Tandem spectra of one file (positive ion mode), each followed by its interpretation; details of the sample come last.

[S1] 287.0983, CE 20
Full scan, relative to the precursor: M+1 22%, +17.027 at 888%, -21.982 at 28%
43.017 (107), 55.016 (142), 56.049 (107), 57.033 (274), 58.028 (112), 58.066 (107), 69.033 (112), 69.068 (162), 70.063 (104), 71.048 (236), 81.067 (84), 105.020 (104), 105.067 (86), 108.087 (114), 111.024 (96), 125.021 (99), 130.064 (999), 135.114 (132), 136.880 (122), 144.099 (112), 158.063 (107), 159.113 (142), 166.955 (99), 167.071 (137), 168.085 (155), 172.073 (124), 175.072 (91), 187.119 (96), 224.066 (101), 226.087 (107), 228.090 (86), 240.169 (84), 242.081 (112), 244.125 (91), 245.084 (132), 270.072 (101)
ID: [M+Na]+ of C13H16N2O4; best candidate, uncertain: Phenylacetylglutamine, NC(=O)CCC(NC(=O)Cc1ccccc1)C(=O)O. The call may need more than this one scan. Confidence 0.52. RT 438 s.
Chance of each structure for C13H16N2O4 [M+Na]+: Phenylacetylglutamine, NC(=O)CCC(NC(=O)Cc1ccccc1)C(=O)O 52%; not listed 48%
Annotated peaks: 270.072 = C13H13NNaO4+ loss of NH3; 224.066 = C12H11NNaO2+ loss of CH5NO2; 187.119 = C10H16N2Na+ loss of C3O4; 105.020 = C3H5O4+; 71.048 = C4H7O+; 69.068 = C5H9+; 69.033 = C4H5O+; 58.066 = C3H8N+; 58.028 = C2H4NO+; 57.033 = C3H5O+; 56.049 = C3H6N+; 43.017 = C2H3O+

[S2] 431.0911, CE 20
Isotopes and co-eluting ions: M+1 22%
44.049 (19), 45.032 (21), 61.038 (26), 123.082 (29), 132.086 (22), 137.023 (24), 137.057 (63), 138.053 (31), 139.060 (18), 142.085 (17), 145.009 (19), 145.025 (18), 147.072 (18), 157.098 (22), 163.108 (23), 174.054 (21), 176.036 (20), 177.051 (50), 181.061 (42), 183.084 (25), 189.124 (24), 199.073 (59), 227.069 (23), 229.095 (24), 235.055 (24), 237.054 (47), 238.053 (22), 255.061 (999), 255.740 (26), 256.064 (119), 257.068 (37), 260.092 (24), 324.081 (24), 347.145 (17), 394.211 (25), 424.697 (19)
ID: C21H19O10+; most likely C21H18O10 as [M+H]+. No structure assigned. Class: Isoflavonoids. Confidence 0.79. RT 437 s.
Chance of each structure for C21H18O10 [M+H]+: daidzein-7-o-glucuronide, O=C(O)C1OC(Oc2ccc3c(=O)c(-c4ccc(O)cc4)coc3c2)C(O)C(O)C1O 49%; Daidzein 4'-O-glucuronide, O=C(O)C1OC(Oc2ccc(-c3coc4cc(O)ccc4c3=O)cc2)C(O)C(O)C1O 6%; not listed 45%
Annotated peaks: 255.061 = C15H11O4+; 237.054 = C15H9O3+; 199.073 = C13H11O2+

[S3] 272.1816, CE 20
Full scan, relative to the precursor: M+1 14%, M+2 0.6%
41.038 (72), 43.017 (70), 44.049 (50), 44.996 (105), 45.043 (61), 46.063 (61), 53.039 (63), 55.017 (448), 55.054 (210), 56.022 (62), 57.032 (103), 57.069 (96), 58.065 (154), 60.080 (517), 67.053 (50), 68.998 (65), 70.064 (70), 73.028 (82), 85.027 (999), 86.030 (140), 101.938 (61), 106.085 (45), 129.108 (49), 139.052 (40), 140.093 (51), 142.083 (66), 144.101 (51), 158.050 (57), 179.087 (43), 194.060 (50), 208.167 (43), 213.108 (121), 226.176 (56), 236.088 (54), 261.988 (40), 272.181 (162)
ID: Best ion formula, uncertain: C14H26NO4+. Class: Fatty Acyls. Confidence 0.68. RT 438 s.
Annotated peaks: 226.176 = C13H24NO2+ loss of CH2O2; 208.167 = C13H22NO+ loss of CH2O2 + H2O; 144.101 = C7H14NO2+; 139.052 = C11H7+; 106.085 = C4H12NO2+; 85.027 = C4H5O2+; 73.028 = C3H5O2+; 70.064 = C4H8N+; 68.998 = C3HO2+; 67.053 = C5H7+; 60.080 = C3H10N+; 58.065 = C3H8N+; 57.069 = C4H9+; 57.032 = C3H5O+; 55.054 = C4H7+; 55.017 = C3H3O+; 53.039 = C4H5+; 46.063 = C2H8N+; 44.996 = CHO2+; 44.049 = C2H6N+; 43.017 = C2H3O+; 41.038 = C3H5+

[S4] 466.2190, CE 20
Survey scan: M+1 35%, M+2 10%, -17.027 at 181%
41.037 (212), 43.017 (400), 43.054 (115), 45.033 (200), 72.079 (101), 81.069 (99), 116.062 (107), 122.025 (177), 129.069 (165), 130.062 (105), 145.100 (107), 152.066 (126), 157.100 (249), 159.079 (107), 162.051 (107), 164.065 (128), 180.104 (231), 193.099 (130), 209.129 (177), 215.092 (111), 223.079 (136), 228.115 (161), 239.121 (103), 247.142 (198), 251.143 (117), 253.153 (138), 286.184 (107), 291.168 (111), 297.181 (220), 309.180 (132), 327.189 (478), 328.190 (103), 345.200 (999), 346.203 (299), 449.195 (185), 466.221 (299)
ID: Losses from the precursor: NH3 to 449.195. Ranked ion formulas (unconfirmed): C19H36N3O8S+, score 0.52; C22H37NNaO6S+, score 0.12. Assuming C19H36N3O8S+: assigned ions: 449.195 C19H33N2O8S+, 345.200 C16H29N2O6+, 291.168 C16H23N2O3+, 286.184 C15H28NO2S+, 253.153 C13H21N2O3+, 247.142 C14H19N2O2+, 180.104 C7H18NO2S+, 164.065 C4H10N3O4+, 162.051 C4H8N3O4+, 159.079 C11H11O+, 157.100 C12H13+, 152.066 C3H10N3O4+, 145.100 C11H13+, 129.069 C10H9+, 122.025 C3H8NO2S+, 81.069 C6H9+, 72.079 C4H10N+, 45.033 C2H5O+, 43.054 C3H7+, 43.017 C2H3O+, 41.037 C3H5+. RT 438 s.

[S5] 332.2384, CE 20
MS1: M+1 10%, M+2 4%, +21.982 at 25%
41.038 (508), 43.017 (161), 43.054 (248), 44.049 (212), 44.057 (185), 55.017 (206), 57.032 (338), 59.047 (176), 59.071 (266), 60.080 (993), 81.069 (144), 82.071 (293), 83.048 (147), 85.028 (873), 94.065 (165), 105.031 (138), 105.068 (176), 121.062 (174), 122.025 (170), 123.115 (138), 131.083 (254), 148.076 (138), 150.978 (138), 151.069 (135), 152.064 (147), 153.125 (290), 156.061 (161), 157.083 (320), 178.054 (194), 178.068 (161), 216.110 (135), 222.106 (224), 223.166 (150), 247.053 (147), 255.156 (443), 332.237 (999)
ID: Likely the lipid CAR 10:0;O (C17H33NO5, [M+H]+). A better scan would help confirm this. Confidence 0.72. RT 439 s.
Annotated peaks: 255.156 = C14H23O4+ loss of C3H11NO; 223.166 = C14H23O2+; 178.068 = C6H12NO5+; 157.083 = C8H13O3+; 153.125 = C10H17O+; 148.076 = C9H10NO+; 131.083 = C10H11+; 123.115 = C9H15+; 121.062 = C8H9O+; 105.068 = C8H9+; 105.031 = C7H5O+; 94.065 = C6H8N+; 85.028 = C4H5O2+; 83.048 = C5H7O+; 81.069 = C6H9+; 60.080 = C3H10N+; 59.047 = C3H7O+; 57.032 = C3H5O+; 55.017 = C3H3O+; 44.049 = C2H6N+; 43.054 = C3H7+; 43.017 = C2H3O+; 41.038 = C3H5+

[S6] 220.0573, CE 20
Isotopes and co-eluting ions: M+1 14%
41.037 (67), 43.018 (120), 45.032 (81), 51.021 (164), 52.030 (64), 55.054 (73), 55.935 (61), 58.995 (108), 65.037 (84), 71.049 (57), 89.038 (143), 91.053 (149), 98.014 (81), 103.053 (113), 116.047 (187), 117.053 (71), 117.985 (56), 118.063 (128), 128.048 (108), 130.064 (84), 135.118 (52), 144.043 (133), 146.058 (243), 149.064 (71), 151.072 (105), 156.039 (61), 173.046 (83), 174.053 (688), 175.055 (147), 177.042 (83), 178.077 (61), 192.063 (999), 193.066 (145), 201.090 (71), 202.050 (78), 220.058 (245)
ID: Composition C11H10NO4+; not identified further. A better scan would help confirm this. Confidence 0.97. RT 438 s.
Annotated peaks: 220.058 = C11H10NO4+ precursor; 202.050 = C11H8NO3+ loss of H2O; 192.063 = C10H10NO3+ loss of CO; 174.053 = C10H8NO2+ loss of CH2O2; 146.058 = C9H8NO+ loss of C2H2O3; 144.043 = C9H6NO+ loss of C2H4O3; 130.064 = C9H8N+ loss of C2H2O4; 128.048 = C9H6N+ loss of C2H4O4; 103.053 = C8H7+; 91.053 = C7H7+; 89.038 = C7H5+; 65.037 = C5H5+; 51.021 = C4H3+; 45.032 = C2H5O+; 43.018 = C2H3O+; 41.037 = C3H5+

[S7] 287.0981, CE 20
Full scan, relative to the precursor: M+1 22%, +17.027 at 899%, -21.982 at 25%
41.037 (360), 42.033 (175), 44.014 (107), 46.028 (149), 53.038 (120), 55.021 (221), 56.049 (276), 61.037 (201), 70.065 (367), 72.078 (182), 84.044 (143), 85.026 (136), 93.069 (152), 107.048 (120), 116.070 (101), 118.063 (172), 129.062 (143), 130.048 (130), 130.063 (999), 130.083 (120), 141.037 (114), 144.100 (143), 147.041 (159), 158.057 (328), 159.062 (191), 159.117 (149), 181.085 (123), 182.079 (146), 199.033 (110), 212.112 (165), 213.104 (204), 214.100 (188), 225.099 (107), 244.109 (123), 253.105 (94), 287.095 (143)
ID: Best ion formula, uncertain: C13H16N2NaO4+. The call may need more than this one scan. Confidence 0.58. RT 439 s.
Chance of each structure for C13H16N2O4 [M+Na]+: Phenylacetylglutamine, NC(=O)CCC(NC(=O)Cc1ccccc1)C(=O)O 46%; not listed 54%
Annotated peaks: 225.099 = C12H14N2NaO+ loss of CH2O3; 213.104 = C13H13N2O+ loss of H3NaO3; 159.117 = C12H15+; 159.062 = C5H12NaO4+; 158.057 = C8H9NNaO+; 144.100 = C7H14NO2+; 129.062 = C3H10N2NaO2+; 116.070 = C5H10NO2+; 107.048 = C7H7O+; 84.044 = C4H6NO+; 70.065 = C4H8N+; 56.049 = C3H6N+; 46.028 = CH4NO+; 44.014 = CH2NO+; 42.033 = C2H4N+; 41.037 = C3H5+

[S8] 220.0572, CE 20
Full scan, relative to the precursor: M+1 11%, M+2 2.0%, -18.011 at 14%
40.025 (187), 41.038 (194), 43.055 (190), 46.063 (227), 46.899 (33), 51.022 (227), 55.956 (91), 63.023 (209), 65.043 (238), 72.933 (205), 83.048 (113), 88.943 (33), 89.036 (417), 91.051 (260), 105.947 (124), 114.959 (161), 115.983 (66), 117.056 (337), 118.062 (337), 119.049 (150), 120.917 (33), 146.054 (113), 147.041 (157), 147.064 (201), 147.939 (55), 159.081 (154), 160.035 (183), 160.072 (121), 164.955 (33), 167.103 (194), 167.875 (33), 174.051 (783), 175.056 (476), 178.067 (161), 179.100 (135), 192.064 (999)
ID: Best ion formula, uncertain: C11H10NO4+. Some main peaks are unassigned, so the spectrum may be mixed. RT 439 s.

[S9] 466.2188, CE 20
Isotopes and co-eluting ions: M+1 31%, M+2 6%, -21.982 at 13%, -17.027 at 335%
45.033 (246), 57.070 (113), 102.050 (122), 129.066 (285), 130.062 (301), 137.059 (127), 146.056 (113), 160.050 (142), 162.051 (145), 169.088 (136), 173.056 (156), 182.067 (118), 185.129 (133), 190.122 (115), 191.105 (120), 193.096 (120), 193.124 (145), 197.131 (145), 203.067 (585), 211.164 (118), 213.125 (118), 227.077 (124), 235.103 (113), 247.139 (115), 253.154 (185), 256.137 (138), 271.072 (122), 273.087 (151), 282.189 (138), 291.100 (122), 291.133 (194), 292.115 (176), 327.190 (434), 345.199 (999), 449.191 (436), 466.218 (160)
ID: Losses from the precursor: NH3 to 449.191. Ranked ion formulas (unconfirmed): C19H36N3O8S+, score 0.55; C22H32N3O8+, score 0.11. Assuming C19H36N3O8S+: fragment formulas: 449.191 C19H33N2O8S+, 345.199 C16H29N2O6+, 292.115 C10H18N3O7+, 291.133 C12H23N2O4S+, 273.087 C11H17N2O4S+, 197.131 C15H17+, 193.124 C9H21O2S+, 193.096 C10H13N2O2+, 191.105 C12H15O2+, 190.122 C12H16NO+, 182.067 C5H12NO6+, 173.056 C6H9N2O4+, 162.051 C4H8N3O4+, 160.050 C8H6N3O+, 146.056 C4H8N3O3+, 137.059 C8H9O2+, 129.066 C5H9N2O2+, 57.070 C4H9+, 45.033 C2H5O+. RT 437 s.

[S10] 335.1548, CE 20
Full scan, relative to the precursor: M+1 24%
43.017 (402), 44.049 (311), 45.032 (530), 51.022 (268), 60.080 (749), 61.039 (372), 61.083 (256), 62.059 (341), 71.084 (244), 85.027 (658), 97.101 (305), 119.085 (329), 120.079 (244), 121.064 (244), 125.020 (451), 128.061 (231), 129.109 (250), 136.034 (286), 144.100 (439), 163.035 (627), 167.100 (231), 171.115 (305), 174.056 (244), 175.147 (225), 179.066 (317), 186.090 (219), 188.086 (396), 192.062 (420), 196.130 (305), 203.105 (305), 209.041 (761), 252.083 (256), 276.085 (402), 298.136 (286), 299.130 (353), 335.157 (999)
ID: Small ions: 97.101 C7H13+, 71.084 C5H11+, 62.059 C2H8NO+, 60.080 C3H10N+, 45.032 C2H5O+, 44.049 C2H6N+, 43.017 C2H3O+. RT 439 s.

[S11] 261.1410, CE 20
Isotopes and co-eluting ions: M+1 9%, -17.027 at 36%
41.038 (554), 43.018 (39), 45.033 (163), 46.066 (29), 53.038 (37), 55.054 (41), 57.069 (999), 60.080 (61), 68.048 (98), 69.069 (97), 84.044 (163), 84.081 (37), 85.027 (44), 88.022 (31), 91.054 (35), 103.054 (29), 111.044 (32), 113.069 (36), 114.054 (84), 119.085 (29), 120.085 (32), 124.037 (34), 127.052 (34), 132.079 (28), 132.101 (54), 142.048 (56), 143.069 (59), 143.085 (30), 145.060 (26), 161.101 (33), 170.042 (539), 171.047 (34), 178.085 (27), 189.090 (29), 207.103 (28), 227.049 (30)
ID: [M+H]+ of C11H20N2O5; best candidate, uncertain: 5-amino-2-[(2-butoxyacetyl)amino]-5-oxopentanoic acid, CCCCOCC(=O)NC(CCC(N)=O)C(=O)O. Confidence 0.60. RT 438 s.
Chance of each structure for C11H20N2O5 [M+H]+: 5-amino-2-[(2-butoxyacetyl)amino]-5-oxopentanoic acid, CCCCOCC(=O)NC(CCC(N)=O)C(=O)O 60%; not listed 40%
Annotated peaks: 143.069 = C7H11O3+; 142.048 = C6H8NO3+; 132.101 = C6H14NO2+; 114.054 = C5H8NO2+; 85.027 = C4H5O2+; 84.044 = C4H6NO+; 69.069 = C5H9+; 68.048 = C4H6N+; 60.080 = C3H10N+; 57.069 = C4H9+; 55.054 = C4H7+; 45.033 = C2H5O+; 41.038 = C3H5+

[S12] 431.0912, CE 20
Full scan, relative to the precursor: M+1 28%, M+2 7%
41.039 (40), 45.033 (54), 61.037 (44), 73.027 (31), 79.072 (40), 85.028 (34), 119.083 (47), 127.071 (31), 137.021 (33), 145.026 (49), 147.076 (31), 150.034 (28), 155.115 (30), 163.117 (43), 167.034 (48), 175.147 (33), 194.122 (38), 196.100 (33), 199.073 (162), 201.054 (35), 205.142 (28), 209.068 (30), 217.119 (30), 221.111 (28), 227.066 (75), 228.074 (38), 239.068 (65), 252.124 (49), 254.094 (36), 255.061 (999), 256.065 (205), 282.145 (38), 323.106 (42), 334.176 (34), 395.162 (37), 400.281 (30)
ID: Best ion formula, uncertain: C21H19O10+. A better scan would help confirm this. Confidence 0.80. RT 438 s.
Annotated peaks: 255.061 = C15H11O4+; 239.068 = C15H11O3+; 199.073 = C13H11O2+; 167.034 = C8H7O4+; 119.083 = C9H11+; 45.033 = C2H5O+; 41.039 = C3H5+

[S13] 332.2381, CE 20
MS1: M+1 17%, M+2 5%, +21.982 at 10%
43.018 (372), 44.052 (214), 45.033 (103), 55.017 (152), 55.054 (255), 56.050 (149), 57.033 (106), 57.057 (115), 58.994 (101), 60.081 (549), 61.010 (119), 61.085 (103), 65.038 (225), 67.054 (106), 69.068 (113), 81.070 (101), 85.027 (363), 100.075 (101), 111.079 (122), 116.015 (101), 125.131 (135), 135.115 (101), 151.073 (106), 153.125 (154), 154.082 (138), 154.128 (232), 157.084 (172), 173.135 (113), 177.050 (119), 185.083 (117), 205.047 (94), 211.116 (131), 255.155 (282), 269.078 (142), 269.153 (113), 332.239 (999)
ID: Best ion formula, uncertain: C17H34NO5+. A better scan would help confirm this. Confidence 0.77. RT 439 s.
Annotated peaks: 332.239 = C17H34NO5+ precursor; 157.084 = C8H13O3+; 153.125 = C10H17O+; 151.073 = C9H11O2+; 135.115 = C10H15+; 125.131 = C9H17+; 111.079 = C7H11O+; 100.075 = C5H10NO+; 85.027 = C4H5O2+; 81.070 = C6H9+; 69.068 = C5H9+; 67.054 = C5H7+; 65.038 = C5H5+; 60.081 = C3H10N+; 57.033 = C3H5O+; 56.050 = C3H6N+; 55.054 = C4H7+; 55.017 = C3H3O+; 45.033 = C2H5O+; 43.018 = C2H3O+

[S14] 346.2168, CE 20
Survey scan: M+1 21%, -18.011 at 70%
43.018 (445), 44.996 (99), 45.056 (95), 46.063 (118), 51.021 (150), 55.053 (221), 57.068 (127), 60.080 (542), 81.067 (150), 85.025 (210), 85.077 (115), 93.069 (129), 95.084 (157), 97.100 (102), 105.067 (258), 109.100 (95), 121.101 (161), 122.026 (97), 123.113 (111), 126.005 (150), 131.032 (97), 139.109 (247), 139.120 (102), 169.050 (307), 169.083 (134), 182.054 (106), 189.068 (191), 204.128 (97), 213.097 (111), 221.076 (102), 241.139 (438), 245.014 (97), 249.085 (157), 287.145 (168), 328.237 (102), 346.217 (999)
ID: Tentatively the lipid CAR 10:1;O2 (C17H31NO6, [M+H]+). A better scan would help confirm this. Confidence 0.65. RT 439 s.
Annotated peaks: 346.217 = C17H32NO6+ precursor; 287.145 = C14H23O6+ loss of C3H9N; 169.050 = C8H9O4+; 131.032 = C5H7O4+; 121.101 = C9H13+; 109.100 = C8H13+; 105.067 = C8H9+; 97.100 = C7H13+; 95.084 = C7H11+; 93.069 = C7H9+; 60.080 = C3H10N+; 55.053 = C4H7+; 51.021 = C4H3+; 46.063 = C2H8N+; 44.996 = CHO2+; 43.018 = C2H3O+

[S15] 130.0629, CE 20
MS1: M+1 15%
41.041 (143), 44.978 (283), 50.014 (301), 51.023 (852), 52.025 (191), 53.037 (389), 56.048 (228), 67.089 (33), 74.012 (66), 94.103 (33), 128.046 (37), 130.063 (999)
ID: Composition C9H8N+; not identified further. A better scan would help confirm this. Confidence 0.97. RT 439 s.
Annotated peaks: 130.063 = C9H8N+ precursor; 53.037 = C4H5+ loss of C5H3N; 51.023 = C4H3+ loss of C5H5N

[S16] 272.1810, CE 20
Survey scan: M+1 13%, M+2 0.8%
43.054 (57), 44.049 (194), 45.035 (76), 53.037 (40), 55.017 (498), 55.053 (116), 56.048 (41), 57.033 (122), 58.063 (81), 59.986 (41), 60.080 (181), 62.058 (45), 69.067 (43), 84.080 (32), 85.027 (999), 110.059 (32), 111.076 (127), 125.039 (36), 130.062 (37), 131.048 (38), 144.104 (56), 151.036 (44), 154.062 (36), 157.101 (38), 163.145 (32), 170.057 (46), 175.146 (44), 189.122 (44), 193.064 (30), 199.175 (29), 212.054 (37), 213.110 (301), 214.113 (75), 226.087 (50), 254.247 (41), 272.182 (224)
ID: Tentatively the lipid CAR 7:1 (C14H25NO4, [M+H]+). A better scan would help confirm this. Confidence 0.65. RT 439 s.
Annotated peaks: 272.182 = C14H26NO4+ precursor; 213.110 = C11H17O4+ loss of C3H9N; 175.146 = C13H19+ loss of CH7NO4; 85.027 = C4H5O2+; 62.058 = C2H8NO+; 60.080 = C3H10N+; 58.063 = C3H8N+; 57.033 = C3H5O+; 56.048 = C3H6N+; 55.053 = C4H7+; 55.017 = C3H3O+; 45.035 = C2H5O+; 44.049 = C2H6N+; 43.054 = C3H7+

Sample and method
Source: Homo sapiens
Mass spectrometer: Bruker TIMS tof MS
Sample metadata: extract: untreated raw urine; material: urine; sample source: Urine; chromatography: Reversed phase; Bruker Intensity Solo 1.8 C18-2 (2.1 × 100 mm 1.8 μm 90 Å); factor: Metabolite peak Area
Dataset: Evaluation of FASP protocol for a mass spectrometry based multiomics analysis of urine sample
